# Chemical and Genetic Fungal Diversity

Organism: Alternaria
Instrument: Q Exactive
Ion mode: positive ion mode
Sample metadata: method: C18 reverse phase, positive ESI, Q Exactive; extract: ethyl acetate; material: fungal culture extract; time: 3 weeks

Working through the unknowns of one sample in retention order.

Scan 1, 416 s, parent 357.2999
340.2276 196
339.2892 441 C21H39O3+ (H2O lost)
284.1859 194
265.2528 510 C18H33O+ (C3H8O3 lost)
247.2421 436 C18H31+
228.1231 511
218.1387 200
214.1074 233
196.0969 302
172.0605 999
158.1176 401
154.0500 154
149.1326 207 C11H17+
135.1169 427 C10H15+
121.1012 486 C9H13+
109.1012 260 C8H13+
107.0856 194 C8H11+
102.0550 530
100.0394 238
97.1012 258 C7H13+
95.0856 455 C7H11+
84.0444 172
83.0855 310 C6H11+
81.0699 359 C6H9+
71.0856 183 C5H11+
69.0700 300 C5H9+
67.0544 182 C5H7+
57.0702 220 C4H9+
Result: Composition C21H41O4+; not identified further. Class: Glycerolipids. Estimated probability 1.00.

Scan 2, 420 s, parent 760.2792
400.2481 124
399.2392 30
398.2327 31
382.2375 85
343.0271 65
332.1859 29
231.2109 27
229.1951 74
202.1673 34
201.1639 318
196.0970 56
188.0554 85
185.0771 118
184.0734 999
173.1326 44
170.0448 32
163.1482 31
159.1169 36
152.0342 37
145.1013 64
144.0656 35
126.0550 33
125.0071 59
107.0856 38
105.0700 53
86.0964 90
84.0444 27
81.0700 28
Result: Fragments with one fitting formula: 145.1013 C11H13+, 105.0700 C8H9+, 86.0964 C5H12N+. Formula: undetermined. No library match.

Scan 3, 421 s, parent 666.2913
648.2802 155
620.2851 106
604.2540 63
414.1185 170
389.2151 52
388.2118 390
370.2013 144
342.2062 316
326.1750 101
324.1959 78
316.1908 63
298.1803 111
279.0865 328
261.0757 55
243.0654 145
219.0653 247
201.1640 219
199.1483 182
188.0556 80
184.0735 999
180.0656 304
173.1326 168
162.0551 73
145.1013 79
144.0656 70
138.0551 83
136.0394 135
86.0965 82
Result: Losses from the precursor: H2O to 648.2802, CH2O2 to 620.2851. Ranked ion formulas (unconfirmed): C36H44NO11+ 0.85. If C36H44NO11+: fragments: 648.2802 C36H42NO10+, 620.2851 C35H42NO9+, 604.2540 C34H38NO9+, 414.1185 C21H20NO8+, 388.2118 C22H30NO5+, 370.2013 C22H28NO4+, 342.2062 C21H28NO3+, 326.1750 C20H24NO3+, 324.1959 C21H26NO2+, 316.1908 C19H26NO3+, 298.1803 C19H24NO2+, 279.0865 C14H15O6+, 261.0757 C14H13O5+, 243.0654 C14H11O4+, 219.0653 C12H11O4+, 201.1640 C15H21+, 199.1483 C15H19+, 188.0556 C7H10NO5+, 180.0656 C9H10NO3+, 173.1326 C13H17+, 162.0551 C9H8NO2+, 145.1013 C11H13+, 144.0656 C6H10NO3+, 138.0551 C7H8NO2+, 136.0394 C7H6NO2+, 86.0965 C5H12N+. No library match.

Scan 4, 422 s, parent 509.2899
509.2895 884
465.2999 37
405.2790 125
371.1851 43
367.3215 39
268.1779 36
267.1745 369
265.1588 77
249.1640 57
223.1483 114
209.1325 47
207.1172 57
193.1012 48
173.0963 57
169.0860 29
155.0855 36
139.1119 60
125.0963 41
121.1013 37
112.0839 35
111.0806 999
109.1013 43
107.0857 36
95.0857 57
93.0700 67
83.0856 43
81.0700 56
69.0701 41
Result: Ranked ion formulas (unconfirmed): C31H41O6+ 0.89. If C31H41O6+: assigned ions: 405.2790 C28H37O2+, 371.1851 C22H27O5+, 267.1745 C19H23O+, 265.1588 C19H21O+, 249.1640 C19H21+, 223.1483 C17H19+, 209.1325 C16H17+, 207.1172 C16H15+, 193.1012 C15H13+, 173.0963 C12H13O+, 139.1119 C9H15O+, 125.0963 C8H13O+, 111.0806 C7H11O+, 109.1013 C8H13+, 95.0857 C7H11+, 93.0700 C7H9+, 83.0856 C6H11+, 81.0700 C6H9+, 69.0701 C5H9+. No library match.

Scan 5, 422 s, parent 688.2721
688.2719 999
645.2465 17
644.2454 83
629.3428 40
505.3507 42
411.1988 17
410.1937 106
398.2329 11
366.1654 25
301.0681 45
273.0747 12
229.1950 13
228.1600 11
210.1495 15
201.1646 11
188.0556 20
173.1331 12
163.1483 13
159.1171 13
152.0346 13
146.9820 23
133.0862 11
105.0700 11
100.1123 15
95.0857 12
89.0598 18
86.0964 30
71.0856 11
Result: Fragments with one fitting formula: 173.1331 C13H17+, 163.1483 C12H19+, 159.1171 C12H15+, 133.0862 C6H13O3+, 105.0700 C8H9+, 100.1123 C6H14N+, 95.0857 C7H11+, 89.0598 C4H9O2+, 86.0964 C5H12N+, 71.0856 C5H11+. Commonly read as 89.0598 (polyethylene glycol unit), though other structures fit. Formula: undetermined. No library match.

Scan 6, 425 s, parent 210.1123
210.1125 82 precursor
182.0813 35
170.0964 51
168.0654 135 C8H10NO3+ (C3H6 lost)
155.0534 40
154.0499 999 C7H8NO3+ (C4H8 lost)
151.0393 23
150.0550 38
112.0394 158 C5H6NO2+ (C6H10O lost)
Result: Ion C11H16NO3+, likely [M+H]+ of C11H15NO3; structure open. Estimated probability 0.88.

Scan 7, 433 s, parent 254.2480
254.2480 999 precursor
237.2214 274 C16H29O+ (NH3 lost)
219.2110 323 C16H27+ (H2O + NH3 lost)
163.1481 87
149.1326 136
137.1326 68 C10H17+
135.1169 185 C10H15+
128.1071 92 C7H14NO+
125.0963 75 C8H13O+
123.1170 101 C9H15+
121.1012 131 C9H13+
114.0914 147 C6H12NO+
111.1169 115 C8H15+
111.0806 98 C7H11O+
109.1013 140 C8H13+
107.0856 90 C8H11+
100.0758 132 C5H10NO+
97.1013 293 C7H13+
97.0649 101 C6H9O+
95.0856 168 C7H11+
93.0699 70 C7H9+
83.0856 425 C6H11+
81.0700 165 C6H9+
71.0857 130 C5H11+
69.0700 311 C5H9+
67.0544 71 C5H7+
57.0702 213 C4H9+
55.0546 92 C4H7+
Result: Ion C16H32NO+, likely [M+H]+ of C16H31NO; structure open. Class: Fatty Acyls. Estimated probability 0.75.

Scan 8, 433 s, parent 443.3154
426.0975 851
425.3070 346
401.2520 248
400.1859 209
383.2418 121
342.3272 146 C25H42+•
254.1387 204
236.1284 181
202.1675 389
201.1641 304 C15H21+
197.1009 125
196.0972 155
193.1225 129 C12H17O2+
191.1069 176 C12H15O2+
159.1172 118 C12H15+
147.1171 122 C11H15+
145.1014 190 C11H13+
125.1326 152 C9H17+
121.1013 128 C9H13+
109.1013 153 C8H13+
107.0856 210 C8H11+
105.0700 146 C8H9+
95.0856 181 C7H11+
93.0700 119 C7H9+
83.0856 371 C6H11+
81.0700 301 C6H9+
69.0700 999 C5H9+
57.0703 201 C4H9+
Result: Tentative composition C28H43O4+. Estimated probability 0.56.

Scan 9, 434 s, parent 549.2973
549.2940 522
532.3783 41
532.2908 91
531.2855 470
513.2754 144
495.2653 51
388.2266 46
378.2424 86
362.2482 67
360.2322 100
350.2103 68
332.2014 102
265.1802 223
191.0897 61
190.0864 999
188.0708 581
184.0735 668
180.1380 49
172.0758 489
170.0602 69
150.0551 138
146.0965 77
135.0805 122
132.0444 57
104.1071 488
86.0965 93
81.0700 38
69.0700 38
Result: Losses from the precursor: 2 H2O to 513.2754. Fragments with one fitting formula: 146.0965 C10H12N+, 135.0805 C9H11O+, 104.1071 C5H14NO+, 86.0965 C5H12N+. Commonly read as 104.1071 (choline), though other structures fit. Ranked ion formulas (unconfirmed): C32H41N2O6+ 0.25. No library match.

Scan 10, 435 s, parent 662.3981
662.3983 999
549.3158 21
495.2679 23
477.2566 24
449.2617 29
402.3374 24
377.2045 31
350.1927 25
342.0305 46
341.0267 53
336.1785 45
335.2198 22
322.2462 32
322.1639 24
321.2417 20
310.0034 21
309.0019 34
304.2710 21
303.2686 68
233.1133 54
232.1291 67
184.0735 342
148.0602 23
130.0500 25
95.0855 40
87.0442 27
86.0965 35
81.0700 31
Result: Fragments with one fitting formula: 130.0500 C5H8NO3+, 95.0855 C7H11+, 87.0442 C4H7O2+, 86.0965 C5H12N+, 81.0700 C6H9+. Ranked ion formulas (unconfirmed): C33H57N3NaO9+ 0.45. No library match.

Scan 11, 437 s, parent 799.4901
401.2518 34
400.2481 212 C24H34NO4+
383.2410 37
382.2375 239 C24H32NO3+
332.1855 60 C19H26NO4+
314.1752 37
302.1750 48 C18H24NO3+
202.1672 92
201.1639 999 C15H21+
200.0919 57 C9H14NO4+
196.0970 116 C10H14NO3+
188.0555 48 C7H10NO5+
184.0735 46
182.0812 47 C9H12NO3+
178.0865 35
159.1168 75 C12H15+
145.1012 185 C11H13+
133.1012 32
131.0856 43 C10H11+
121.1012 34
119.0856 42 C9H11+
109.1013 39
107.0856 104 C8H11+
105.0700 125 C8H9+
95.0856 43 C7H11+
93.0699 38
81.0700 60 C6H9+
79.0543 44 C6H7+
Result: Tentative composition C48H67N2O8+. Estimated probability 0.63.
Chance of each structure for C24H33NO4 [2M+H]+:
- 0.30 CC=CC=CC1C=CC2CC(C)CCC2C1(C)C(=O)c1c(O)[nH]c(C(C)O)c1O
- 0.18 CC=CC=CC1C=CC2CC(C)CCC2C1(C)C(O)=C1C(=O)C(CO)N(C)C1=O
- 0.52 other

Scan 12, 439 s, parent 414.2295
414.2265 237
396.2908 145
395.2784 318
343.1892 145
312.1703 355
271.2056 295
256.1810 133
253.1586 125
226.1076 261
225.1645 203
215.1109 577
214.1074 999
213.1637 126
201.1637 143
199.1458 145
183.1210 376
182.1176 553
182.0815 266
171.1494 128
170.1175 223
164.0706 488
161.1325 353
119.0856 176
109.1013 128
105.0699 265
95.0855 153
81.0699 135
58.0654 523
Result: Fragments with one fitting formula: 171.1494 C9H19N2O+, 170.1175 C9H16NO2+, 161.1325 C12H17+, 119.0856 C9H11+, 109.1013 C8H13+, 105.0699 C8H9+, 95.0855 C7H11+, 81.0699 C6H9+, 58.0654 C3H8N+. Formula: undetermined. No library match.

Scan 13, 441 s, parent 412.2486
394.2768 265
384.2926 90
368.2610 93
231.1746 102 C16H23O+
225.1639 108 C17H21+
224.1644 67 C13H22NO2+
217.1951 96 C16H25+
215.1110 75
214.1075 999 C10H16NO4+
213.1639 164 C16H21+
208.0970 148 C11H14NO3+
201.1640 184 C15H21+
196.1335 81 C11H18NO2+
196.0969 108 C10H14NO3+
182.1178 710 C10H16NO2+
178.0864 64 C10H12NO2+
177.1639 98 C13H21+
170.1177 182 C9H16NO2+
164.0706 207 C9H10NO2+
161.1326 76 C12H17+
145.1013 77 C11H13+
143.0857 100 C11H11+
119.0856 63 C9H11+
109.1013 67 C8H13+
107.0856 92 C8H11+
105.0700 69 C8H9+
95.0856 83 C7H11+
81.0700 66 C6H9+
Result: Tentative composition C25H34NO4+. Estimated probability 0.86.

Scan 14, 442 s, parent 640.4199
640.4170 50 precursor
527.3329 74 C27H47N2O8+
513.3171 22
427.2800 49 C22H39N2O6+
314.1962 146 C16H28NO5+
286.1651 29
228.1595 105 C12H22NO3+
215.1472 41
214.1438 628 C11H20NO3+
210.1490 228 C12H20NO2+
200.1646 44 C11H22NO2+
197.1368 64
196.1333 999 C11H18NO2+
186.1489 258 C10H20NO2+
186.1131 56 C9H16NO3+
168.1383 27
168.1019 51 C9H14NO2+
100.1121 110 C6H14N+
86.0964 500 C5H12N+
Result: Likely Enniatin B, CC(C)C1OC(=O)C(C(C)C)N(C)C(=O)C(C(C)C)OC(=O)C(C(C)C)N(C)C(=O)C(C(C)C)OC(=O)C(C(C)C)N(C)C1=O (C33H57N3O9, [M+H]+). Class: Peptidomimetics. Estimated probability 0.83.
Chance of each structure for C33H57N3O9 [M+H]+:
- 0.83 Enniatin B, CC(C)C1OC(=O)C(C(C)C)N(C)C(=O)C(C(C)C)OC(=O)C(C(C)C)N(C)C(=O)C(C(C)C)OC(=O)C(C(C)C)N(C)C1=O
- 0.17 other

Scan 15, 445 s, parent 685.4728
685.4766 143 precursor
641.4180 65
640.4164 279 C33H58N3O9+ (C2H7N lost)
527.3329 87 C27H47N2O8+
427.2801 62 C22H39N2O6+
314.1964 168 C16H28NO5+
311.0912 46 C18H15O5+
297.0759 43 C17H13O5+
264.1233 51 C14H18NO4+
229.1951 32
228.1598 116 C12H22NO3+
215.1472 56
214.1440 633 C11H20NO3+
210.1491 213 C12H20NO2+
200.1651 51 C11H22NO2+
200.1284 33
197.1360 85
196.1334 999 C11H18NO2+
188.0550 34
186.1490 201 C10H20NO2+
168.1385 39
133.1014 51 C10H13+
131.0855 31
105.0700 48 C8H9+
100.1122 120 C6H14N+
93.0700 31
91.0543 29
86.0965 353 C5H12N+
Result: [M+NH4]+ of C35H61N3O9; a weak lead is Enniatin I, CCC(C)C1OC(=O)C(C(C)C)N(C)C(=O)C(C(C)C)OC(=O)C(C(C)C)N(C)C(=O)C(C(C)CC)OC(=O)C(C(C)C)N(C)C1=O or something close to it. Class: Peptidomimetics. Estimated probability 0.52.

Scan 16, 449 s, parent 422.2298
422.2305 999 precursor
405.2777 23
382.2376 88 C24H32NO3+ (HNaO lost)
378.2036 49 C22H29NNaO3+ (C2H4O lost)
250.1439 35 C14H20NO3+
241.1223 93 C16H17O2+
217.1223 80 C14H17O2+
210.0374 119
189.0911 29 C12H13O2+
179.1432 100 C12H19O+
175.0756 24 C11H11O2+
166.0475 50 C6H9NNaO3+
165.0912 88 C10H13O2+
135.1169 22 C10H15+
133.0862 31
123.1169 32 C9H15+
121.1011 29 C9H13+
111.0805 57 C7H11O+
109.1012 34 C8H13+
107.0856 30 C8H11+
95.0856 49 C7H11+
93.0701 22 C7H9+
89.0598 50
83.0856 28 C6H11+
81.0700 55 C6H9+
71.0856 36 C5H11+
69.0700 62 C5H9+
57.0702 46 C4H9+
Result: Tentative composition C24H33NNaO4+. This scan alone may not settle the call. Estimated probability 0.78.

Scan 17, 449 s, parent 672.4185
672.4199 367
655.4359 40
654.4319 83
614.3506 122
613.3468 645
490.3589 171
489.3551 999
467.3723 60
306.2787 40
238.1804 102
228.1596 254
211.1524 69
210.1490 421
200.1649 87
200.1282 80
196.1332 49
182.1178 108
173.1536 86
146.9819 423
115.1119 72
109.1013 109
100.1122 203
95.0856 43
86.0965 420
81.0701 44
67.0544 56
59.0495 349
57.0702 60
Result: Losses from the precursor: C3H9N to 613.3468. Fragments with one fitting formula: 173.1536 C10H21O2+, 115.1119 C7H15O+, 109.1013 C8H13+, 100.1122 C6H14N+, 86.0965 C5H12N+, 67.0544 C5H7+, 59.0495 C3H7O+, 57.0702 C4H9+. Commonly read as 86.0965 (leucine or isoleucine immonium), though other structures fit. Formula: undetermined. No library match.

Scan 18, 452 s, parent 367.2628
367.2638 616 precursor
349.2526 530 C25H33O+ (H2O lost)
307.2056 157 C22H27O+ (C3H8O lost)
293.1900 267 C21H25O+ (C4H10O lost)
239.1795 128 C18H23+
213.1637 137 C16H21+
201.1640 366 C15H21+
199.1484 240 C15H19+
197.1327 156 C15H17+
183.1171 128 C14H15+
177.0523 999
173.1328 126 C13H17+
171.1167 129 C13H15+
161.1326 167 C12H17+
159.1169 208 C12H15+
157.1014 147 C12H13+
147.1169 129 C11H15+
145.1012 232 C11H13+
121.1012 137 C9H13+
119.0857 167 C9H11+
109.1013 584 C8H13+
109.0649 132 C7H9O+
107.0855 221 C8H11+
95.0856 222 C7H11+
93.0699 137 C7H9+
81.0699 215 C6H9+
69.0700 156 C5H9+
67.0544 169 C5H7+
Result: Composition C25H35O2+; not identified further. Class: Prenol lipids. Estimated probability 1.00.

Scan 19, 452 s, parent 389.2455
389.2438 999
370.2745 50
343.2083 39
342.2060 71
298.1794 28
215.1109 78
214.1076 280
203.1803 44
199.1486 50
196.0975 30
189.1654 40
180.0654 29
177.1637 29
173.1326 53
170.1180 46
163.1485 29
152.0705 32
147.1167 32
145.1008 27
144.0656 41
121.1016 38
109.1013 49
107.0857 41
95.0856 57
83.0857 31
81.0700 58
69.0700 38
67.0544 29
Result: Composition C25H34NaO2+; not identified further. Another ion of the same compound would help confirm this.
